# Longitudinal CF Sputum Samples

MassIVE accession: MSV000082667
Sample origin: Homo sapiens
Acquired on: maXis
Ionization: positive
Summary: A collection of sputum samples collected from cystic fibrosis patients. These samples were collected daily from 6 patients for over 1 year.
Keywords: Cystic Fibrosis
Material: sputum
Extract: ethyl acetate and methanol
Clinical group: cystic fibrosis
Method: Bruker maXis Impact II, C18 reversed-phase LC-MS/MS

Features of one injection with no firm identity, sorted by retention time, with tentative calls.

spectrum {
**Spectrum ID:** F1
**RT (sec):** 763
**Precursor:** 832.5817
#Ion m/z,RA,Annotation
184.073,100.00,C5H15NO4P+
832.586,38.33,C48H83NO8P+ precursor
651.529,22.51,
185.082,19.23,
829.550,16.59,
775.515,15.81,C44H74NO8P+•
164.012,15.67,C4H7NO4P+
146.983,14.39,
776.524,14.17,C44H75NO8P+ (C4H8 lost)
828.537,10.19,
829.671,9.05,
697.470,8.97,
830.695,8.54,
775.573,8.40,
651.592,8.33,C41H79O5+ (C7H4NO3P lost)
649.528,8.12,
693.605,7.84,
363.285,7.76,
361.271,7.34,
652.541,7.34,
645.481,7.26,
650.584,7.20,
203.182,6.84,
529.341,6.56,
646.490,6.34,
829.618,6.34,
650.547,6.27,C36H77NO6P+ (C12H6O2 lost)
774.567,5.91,
}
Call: Likely formula C48H82NO8P ([M+H]+, ion C48H83NO8P+). Class: Glycerophospholipids.

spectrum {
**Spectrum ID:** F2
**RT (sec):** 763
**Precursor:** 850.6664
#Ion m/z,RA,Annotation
184.074,100.00,C5H15NO4P+
783.572,11.95,
791.602,10.39,
186.089,9.33,C5H17NO4P+
688.772,8.91,
787.554,8.56,
373.095,8.28,
671.489,8.20,
792.616,6.22,
311.142,6.08,C16H24O4P+
779.601,5.80,
231.196,5.66,C13H27O3+
848.690,5.66,
848.564,5.44,
598.500,5.37,
164.994,5.30,
297.102,5.30,
537.352,5.30,
790.648,5.09,C48H89NO5P+ (C2H4O2 lost)
613.543,5.02,
789.554,5.02,
782.582,4.95,
794.497,4.88,
185.072,4.81,
793.615,4.74,
796.502,4.74,
124.997,4.32,
512.223,4.24,
}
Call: Probably PC O-42:5, C50H92NO7P, as [M+H]+.

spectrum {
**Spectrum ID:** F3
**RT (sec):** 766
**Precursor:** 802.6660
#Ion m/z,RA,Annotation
184.074,100.00,C5H15NO4P+
757.509,7.86,
800.565,7.78,
623.496,7.59,
185.075,6.89,
800.633,6.68,
747.506,5.98,
147.118,4.60,C11H15+
761.551,4.48,
164.008,4.03,
107.084,3.61,
146.984,3.57,
192.177,2.84,
758.513,2.82,
97.104,2.75,
738.557,2.53,
800.039,2.36,
619.468,2.34,
389.313,2.31,
799.551,2.22,
387.292,2.12,
798.616,2.12,
639.577,2.02,
759.533,2.02,
}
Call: Probably PC O-38:1, C46H92NO7P, as [M+H]+.

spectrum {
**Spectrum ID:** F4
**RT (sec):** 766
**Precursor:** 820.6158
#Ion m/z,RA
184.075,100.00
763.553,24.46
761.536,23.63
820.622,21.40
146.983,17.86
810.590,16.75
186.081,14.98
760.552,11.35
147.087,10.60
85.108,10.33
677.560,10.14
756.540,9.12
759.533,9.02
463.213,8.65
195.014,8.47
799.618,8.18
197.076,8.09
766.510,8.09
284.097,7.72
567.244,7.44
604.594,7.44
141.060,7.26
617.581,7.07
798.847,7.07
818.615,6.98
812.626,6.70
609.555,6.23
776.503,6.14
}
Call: Tentative composition C48H87NO7P+. A better scan would help confirm this.

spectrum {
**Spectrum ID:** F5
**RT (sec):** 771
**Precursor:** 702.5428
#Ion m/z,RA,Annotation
184.075,100.00,C12H10NO+
339.289,60.69,C21H39O3+
340.291,12.32,
364.263,9.80,
109.104,8.65,
700.481,6.91,
146.983,6.09,
337.260,4.75,
265.257,4.55,
561.520,4.22,
311.257,4.17,
279.271,3.72,
221.117,3.63,
97.111,3.45,
149.139,3.25,
97.066,3.22,
518.427,3.19,
368.177,3.13,
641.476,3.07,
562.518,3.04,
629.982,3.04,
702.538,3.04,C39H77NO7P+ precursor
125.021,3.01,
183.013,2.84,
195.176,2.78,
495.426,2.72,
642.388,2.63,
496.442,2.60,
}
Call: Ion formula C39H77NO7P+; adduct and structure open. A better scan would help confirm this.

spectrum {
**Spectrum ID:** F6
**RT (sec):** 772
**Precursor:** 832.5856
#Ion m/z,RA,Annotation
184.075,100.00,C12H10NO+
651.556,13.28,
832.586,11.98,C48H83NO8P+ precursor
775.529,11.28,C45H76O8P+ (C3H7N lost)
146.984,11.11,C4H4O4P+
774.563,10.74,
653.533,7.34,C46H69O2+ (C2H14NO6P lost)
652.602,7.07,C44H78NO2+ (C4H5O6P lost)
104.111,6.31,
776.525,6.31,C44H75NO8P+ (C4H8 lost)
362.268,6.15,C22H36NO3+
627.536,6.05,C41H71O4+
86.098,5.94,
185.085,5.23,
774.492,5.18,
109.103,5.13,
777.617,4.86,
646.500,4.80,
773.498,4.75,
777.537,4.75,
778.542,4.75,C44H77NO8P+ (C4H6 lost)
768.492,4.69,
828.669,4.69,
121.100,4.64,
532.369,4.64,
389.305,4.59,C25H41O3+
646.570,4.59,
829.574,4.53,
}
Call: Probably PC 40:7, C48H82NO8P, as [M+H]+. A better scan would help confirm this.

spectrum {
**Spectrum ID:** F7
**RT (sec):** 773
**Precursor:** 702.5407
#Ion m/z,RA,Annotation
184.075,100.00,C12H10NO+
339.287,58.98,
340.293,11.44,
146.985,8.27,C4H4O4P+
364.256,8.23,
109.102,5.64,C8H13+
185.073,5.55,
314.275,5.44,
562.515,5.39,
266.284,5.19,C18H36N+
561.520,5.03,
149.130,4.70,
265.257,4.58,
308.295,4.54,C20H38NO+
282.246,4.34,
563.537,4.14,
313.277,4.06,
700.484,4.06,
427.366,3.85,
97.105,3.77,
641.418,3.77,
313.125,3.69,
639.510,3.65,
124.999,3.45,
499.220,3.45,
273.189,3.28,
248.247,3.24,
258.106,3.20,
}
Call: Ion formula C39H77NO7P+; adduct and structure open. Class: Glycerophospholipids. A better scan would help confirm this.

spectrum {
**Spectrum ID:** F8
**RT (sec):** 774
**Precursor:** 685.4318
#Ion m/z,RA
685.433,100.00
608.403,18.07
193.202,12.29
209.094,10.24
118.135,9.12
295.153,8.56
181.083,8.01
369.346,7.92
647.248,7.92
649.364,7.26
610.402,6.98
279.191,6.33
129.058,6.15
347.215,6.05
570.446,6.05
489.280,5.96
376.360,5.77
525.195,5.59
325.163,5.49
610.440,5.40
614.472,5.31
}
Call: Tentative composition C42H63NaO4P+. Another ion of the same compound would help confirm this.

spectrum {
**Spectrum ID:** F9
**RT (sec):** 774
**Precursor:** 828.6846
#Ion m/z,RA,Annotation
184.075,100.00,C12H10NO+
828.685,11.82,C48H95NO7P+ precursor
773.508,10.86,
769.465,10.58,
826.668,8.30,
361.269,5.93,
691.625,5.15,
649.518,5.02,C36H74O7P+ (C12H21N lost)
811.587,4.93,
240.254,4.38,
649.618,4.24,
419.280,4.15,
783.551,4.15,
349.283,4.10,
565.447,3.97,
292.000,3.88,
826.576,3.88,
146.990,3.83,
325.219,3.79,
185.074,3.60,
620.639,3.56,
774.514,3.51,
786.547,3.47,
824.651,3.42,
774.652,3.15,
826.981,3.15,
370.349,3.06,
209.129,3.01,
}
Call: A weak lead: PC O-40:2, C48H94NO7P, [M+H]+. A better scan would help confirm this.

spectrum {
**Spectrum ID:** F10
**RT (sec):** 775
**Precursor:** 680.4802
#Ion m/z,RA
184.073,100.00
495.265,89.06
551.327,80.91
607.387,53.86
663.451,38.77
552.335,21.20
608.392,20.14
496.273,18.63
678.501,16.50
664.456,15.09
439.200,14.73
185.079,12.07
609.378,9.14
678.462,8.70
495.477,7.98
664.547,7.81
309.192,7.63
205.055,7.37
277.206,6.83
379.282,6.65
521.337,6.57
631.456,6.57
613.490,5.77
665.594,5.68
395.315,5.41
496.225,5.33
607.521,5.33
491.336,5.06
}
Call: Ion formula C42H67NO4P+; adduct and structure open.

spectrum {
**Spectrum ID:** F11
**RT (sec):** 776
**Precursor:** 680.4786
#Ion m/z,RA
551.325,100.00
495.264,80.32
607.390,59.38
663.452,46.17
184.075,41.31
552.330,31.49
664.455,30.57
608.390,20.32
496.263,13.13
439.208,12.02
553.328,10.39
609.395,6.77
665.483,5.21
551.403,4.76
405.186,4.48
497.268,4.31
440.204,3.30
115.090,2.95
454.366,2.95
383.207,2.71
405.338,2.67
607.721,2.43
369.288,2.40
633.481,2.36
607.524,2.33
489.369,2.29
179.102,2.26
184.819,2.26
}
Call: Tentative composition C42H67NO4P+.

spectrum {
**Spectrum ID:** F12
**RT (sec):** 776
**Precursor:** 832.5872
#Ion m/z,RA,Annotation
184.073,100.00,C5H15NO4P+
773.506,32.64,
649.521,20.98,C43H69O4+ (C5H14NO4P lost)
651.520,20.48,
146.982,19.40,
774.524,16.65,
775.537,13.49,
647.499,11.82,
164.011,9.91,C4H7NO4P+
650.520,9.91,
201.173,9.41,
362.275,9.16,
225.151,8.41,
387.275,8.07,
184.111,8.00,
135.122,7.82,
123.043,7.66,C7H7O2+
169.094,7.66,
209.111,7.41,
777.534,7.32,
786.536,7.24,
628.517,7.16,
830.749,6.74,
629.529,6.58,
86.098,6.49,
627.540,6.41,
186.077,6.24,
263.241,6.24,
}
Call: Probably PC 40:7, C48H82NO8P, as [M+H]+. A better scan would help confirm this.

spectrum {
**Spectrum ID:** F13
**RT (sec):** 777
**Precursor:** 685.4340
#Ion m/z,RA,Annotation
685.434,100.00,C42H63NaO4P+ precursor
553.335,1.99,
496.271,1.86,C28H42NaO4P+•
552.332,1.54,C32H50NaO4P+•
609.408,1.51,C38H58O4P+ (C4H5Na lost)
440.207,1.13,C24H34NaO4P+•
497.272,1.09,
439.195,0.79,
664.455,0.77,
608.396,0.57,C36H58NaO4P+•
551.330,0.55,C34H48O4P+ (C8H15Na lost)
123.118,0.55,
}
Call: Tentative composition C42H63NaO4P+. Another ion of the same compound would help confirm this.

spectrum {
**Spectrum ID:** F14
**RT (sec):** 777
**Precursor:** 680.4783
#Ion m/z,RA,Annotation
607.389,100.00,C38H56O4P+ (C4H11N lost)
551.327,83.89,C34H48O4P+ (C8H19N lost)
495.265,71.78,C30H40O4P+ (C12H27N lost)
663.452,45.34,C42H64O4P+ (NH3 lost)
552.331,37.21,
608.392,36.84,
664.453,28.91,
496.266,24.48,
439.202,19.87,C26H32O4P+
184.075,15.20,
553.330,10.48,C33H48NO4P+•
609.395,7.81,
665.451,4.50,
440.209,4.35,
497.274,3.15,
}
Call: [M+NH4]+ of C42H63O4P; probably Tris(2,4-di-tert-butylphenyl)phosphate, CC(C)(C)c1ccc(OP(=O)(Oc2ccc(C(C)(C)C)cc2C(C)(C)C)Oc2ccc(C(C)(C)C)cc2C(C)(C)C)c(C(C)(C)C)c1 or a near isomer. Class: Organic phosphoric acids and derivatives.
Possible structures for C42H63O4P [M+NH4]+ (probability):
  Tris(2,4-di-tert-butylphenyl)phosphate, CC(C)(C)c1ccc(OP(=O)(Oc2ccc(C(C)(C)C)cc2C(C)(C)C)Oc2ccc(C(C)(C)C)cc2C(C)(C)C)c(C(C)(C)C)c1 (0.40)
  other (0.60)

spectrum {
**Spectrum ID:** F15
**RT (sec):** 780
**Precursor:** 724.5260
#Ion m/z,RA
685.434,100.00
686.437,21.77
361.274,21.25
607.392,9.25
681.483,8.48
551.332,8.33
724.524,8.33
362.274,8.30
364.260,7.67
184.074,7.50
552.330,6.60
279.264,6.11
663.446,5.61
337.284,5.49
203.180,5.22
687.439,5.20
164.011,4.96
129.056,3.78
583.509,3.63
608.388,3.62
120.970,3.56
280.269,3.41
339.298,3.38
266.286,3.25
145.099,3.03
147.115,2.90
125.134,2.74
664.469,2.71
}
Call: Tentative composition C39H76NNaO7P+. A better scan would help confirm this. Much of the strong signal is not assigned to this ion.
